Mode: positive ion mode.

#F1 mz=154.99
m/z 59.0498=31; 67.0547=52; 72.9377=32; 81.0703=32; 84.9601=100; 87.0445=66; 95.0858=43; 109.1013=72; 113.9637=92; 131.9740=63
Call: Formula: undetermined. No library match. It comes off at 12.1 min.

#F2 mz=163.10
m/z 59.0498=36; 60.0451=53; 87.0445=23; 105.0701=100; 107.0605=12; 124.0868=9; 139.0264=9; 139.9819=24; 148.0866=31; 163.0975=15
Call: By mass alone: 105.0701 C8H9+. Formula: undetermined. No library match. It comes off at 12.1 min.

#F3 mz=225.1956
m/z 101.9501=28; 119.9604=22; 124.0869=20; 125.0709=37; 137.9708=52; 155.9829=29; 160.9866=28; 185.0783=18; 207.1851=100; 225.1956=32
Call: By mass alone: 125.0709 C6H9N2O+. Formula: undetermined. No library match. It comes off at 12.0 min.

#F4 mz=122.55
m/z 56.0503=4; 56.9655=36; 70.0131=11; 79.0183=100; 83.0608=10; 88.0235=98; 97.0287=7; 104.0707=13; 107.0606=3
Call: Formula: undetermined. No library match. It comes off at 12.1 min.

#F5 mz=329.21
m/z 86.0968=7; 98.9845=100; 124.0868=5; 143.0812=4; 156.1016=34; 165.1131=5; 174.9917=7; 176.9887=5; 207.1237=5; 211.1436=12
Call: By mass alone: 124.0868 C6H10N3+, 86.0968 C5H12N+. Formula: undetermined. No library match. It comes off at 12.1 min.

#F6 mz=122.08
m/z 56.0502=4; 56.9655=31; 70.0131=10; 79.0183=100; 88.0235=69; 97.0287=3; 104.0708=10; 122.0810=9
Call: By mass alone: 104.0708 C4H10NO2+. Formula: undetermined. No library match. It comes off at 12.1 min.

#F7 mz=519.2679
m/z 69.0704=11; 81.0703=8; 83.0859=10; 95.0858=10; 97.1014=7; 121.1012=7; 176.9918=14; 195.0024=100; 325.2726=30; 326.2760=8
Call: By mass alone: 121.1012 C9H13+, 97.1014 C7H13+, 95.0858 C7H11+, 83.0859 C6H11+, 81.0703 C6H9+, 69.0704 C5H9+. Formula: undetermined. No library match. It comes off at 12.1 min.

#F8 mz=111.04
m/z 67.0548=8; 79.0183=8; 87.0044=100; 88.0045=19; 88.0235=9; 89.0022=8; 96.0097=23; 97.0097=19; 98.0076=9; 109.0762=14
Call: Formula: undetermined. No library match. It comes off at 12.1 min.

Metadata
Source: Nostoc punctiforme
MS platform: Q Exactive
Preparation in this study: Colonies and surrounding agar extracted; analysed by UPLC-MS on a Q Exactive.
Medium: BG11 agar (with nitrogen)
Strain: ATCC 29133 (PCC 73102)
Extract: colony and surrounding agar
Genotype: pks2 knockout
Dataset: Nostoc punctiforme ATCC 29133
